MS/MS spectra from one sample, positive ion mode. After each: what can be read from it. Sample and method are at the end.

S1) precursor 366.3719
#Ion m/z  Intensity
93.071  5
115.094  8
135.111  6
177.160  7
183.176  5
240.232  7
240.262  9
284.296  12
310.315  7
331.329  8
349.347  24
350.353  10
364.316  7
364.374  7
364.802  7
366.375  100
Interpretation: Tentative composition C24H48NO+. Elutes at 11.3 min.

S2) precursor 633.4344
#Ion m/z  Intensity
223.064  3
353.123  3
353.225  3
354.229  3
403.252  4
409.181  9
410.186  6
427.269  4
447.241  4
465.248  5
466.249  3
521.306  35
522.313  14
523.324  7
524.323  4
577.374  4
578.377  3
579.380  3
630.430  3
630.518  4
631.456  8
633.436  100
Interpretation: Tentative composition C35H62NaO8+. This scan alone may not settle the call. Elutes at 11.4 min.
Assigned peaks: 353.123 C15H22NaO8+; 409.181 C19H30NaO8+; 465.248 C23H38NaO8+; 521.306 C27H46NaO8+; 577.374 C31H54NaO8+; 633.436 precursor

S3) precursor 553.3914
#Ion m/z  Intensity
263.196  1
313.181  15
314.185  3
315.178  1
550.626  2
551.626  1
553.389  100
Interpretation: C30H58NaO5S+; most likely C30H58O5S as [M+Na]+. No structure assigned. Elutes at 11.5 min.
Possible structures for C30H58O5S [M+Na]+ (probability): Didodecyl 3,3'-sulphinylbispropionate, CCCCCCCCCCCCOC(=O)CC[S+]([O-])CCC(=O)OCCCCCCCCCCCC 0.37; not listed 0.63
Assigned peaks: 313.181 C15H30NaO3S+; 553.389 precursor

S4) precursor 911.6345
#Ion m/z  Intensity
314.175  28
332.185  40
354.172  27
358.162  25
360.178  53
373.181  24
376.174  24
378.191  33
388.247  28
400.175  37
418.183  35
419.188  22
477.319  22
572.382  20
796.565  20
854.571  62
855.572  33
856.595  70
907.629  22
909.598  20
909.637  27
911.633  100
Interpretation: Mass differences fit C4H8 to 855.572. Formula: undetermined. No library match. Elutes at 11.5 min.

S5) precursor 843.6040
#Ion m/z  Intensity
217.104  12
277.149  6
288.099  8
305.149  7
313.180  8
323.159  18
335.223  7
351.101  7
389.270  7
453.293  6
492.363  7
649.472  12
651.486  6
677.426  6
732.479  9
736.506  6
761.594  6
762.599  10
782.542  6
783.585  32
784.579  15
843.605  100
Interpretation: Mass differences fit C2H4O2 to 783.585. Formula: undetermined. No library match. Elutes at 11.5 min.

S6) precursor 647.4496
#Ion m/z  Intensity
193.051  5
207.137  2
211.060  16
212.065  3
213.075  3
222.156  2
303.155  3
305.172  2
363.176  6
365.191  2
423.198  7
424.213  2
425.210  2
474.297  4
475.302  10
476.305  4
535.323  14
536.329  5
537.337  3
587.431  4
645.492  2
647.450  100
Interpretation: Mass differences fit C2H4O2 to 587.431. Formula: undetermined. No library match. Elutes at 11.7 min.

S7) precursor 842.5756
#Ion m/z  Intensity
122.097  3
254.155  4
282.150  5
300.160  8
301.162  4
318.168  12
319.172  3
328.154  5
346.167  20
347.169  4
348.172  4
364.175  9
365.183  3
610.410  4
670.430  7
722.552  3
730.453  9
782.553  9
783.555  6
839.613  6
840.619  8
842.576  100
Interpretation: Mass differences fit C2H4O2 to 782.553. Low-mass fragments fit 122.097 C8H12N+. Formula: undetermined. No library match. Elutes at 11.7 min.

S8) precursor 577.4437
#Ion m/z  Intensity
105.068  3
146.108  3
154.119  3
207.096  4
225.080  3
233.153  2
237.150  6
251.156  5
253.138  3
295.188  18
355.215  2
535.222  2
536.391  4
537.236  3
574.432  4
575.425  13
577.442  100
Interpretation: Tentative composition C35H61O6+. This scan alone may not settle the call. Elutes at 11.7 min.

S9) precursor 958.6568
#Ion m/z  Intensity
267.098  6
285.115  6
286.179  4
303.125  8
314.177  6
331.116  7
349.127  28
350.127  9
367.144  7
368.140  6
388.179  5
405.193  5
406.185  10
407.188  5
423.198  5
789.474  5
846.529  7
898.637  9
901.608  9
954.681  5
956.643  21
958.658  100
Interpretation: Mass differences fit C2H4O2 to 898.637. Formula: undetermined. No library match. Elutes at 12.0 min.

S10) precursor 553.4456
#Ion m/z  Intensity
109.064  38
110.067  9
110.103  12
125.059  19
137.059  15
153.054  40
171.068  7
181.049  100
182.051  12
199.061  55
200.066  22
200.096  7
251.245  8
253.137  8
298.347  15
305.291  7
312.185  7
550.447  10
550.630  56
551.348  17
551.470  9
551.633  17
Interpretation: Tentative composition C33H61O6+. This ion alone may not settle the call. Elutes at 12.0 min.
Assigned peaks: 109.064 C7H9O+; 125.059 C7H9O2+; 137.059 C8H9O2+; 153.054 C8H9O3+; 181.049 C9H9O4+; 199.061 C9H11O5+

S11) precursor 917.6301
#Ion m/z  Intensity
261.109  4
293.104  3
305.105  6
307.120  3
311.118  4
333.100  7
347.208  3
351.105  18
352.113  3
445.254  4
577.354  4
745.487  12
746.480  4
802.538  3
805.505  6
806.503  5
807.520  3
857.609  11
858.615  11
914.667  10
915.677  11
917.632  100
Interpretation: Mass differences fit C2H4O2 to 857.609. Formula: undetermined. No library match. Elutes at 13.0 min.

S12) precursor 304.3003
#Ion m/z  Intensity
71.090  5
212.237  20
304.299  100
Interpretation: Composition C21H38N+; not identified further. Class: Benzene and substituted derivatives. This scan alone may not settle the call. Elutes at 13.3 min.
Assigned peaks: 212.237 C14H30N+; 304.299 precursor

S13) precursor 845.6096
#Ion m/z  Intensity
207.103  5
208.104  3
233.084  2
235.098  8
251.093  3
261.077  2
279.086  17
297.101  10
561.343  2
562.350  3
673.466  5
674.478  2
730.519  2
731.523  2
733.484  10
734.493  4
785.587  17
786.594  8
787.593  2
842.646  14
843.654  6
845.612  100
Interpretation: Mass differences fit C2H4O2 to 785.587. Formula: undetermined. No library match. Elutes at 13.6 min.

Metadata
Organism or sample type: Tunicata
Mass spectrometer: Bruker Maxis qTOF
Preparation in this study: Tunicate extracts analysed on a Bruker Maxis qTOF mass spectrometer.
Study design: Extracts of South African tunicates were profiled by LC-MS/MS for molecular networking. The runs are individual collected specimens with no designed comparison.
Sample: material: tunicate extract; setting: South Africa marine collection; method: Bruker Maxis qTOF
Data set: South African Tunicate Collection
Repository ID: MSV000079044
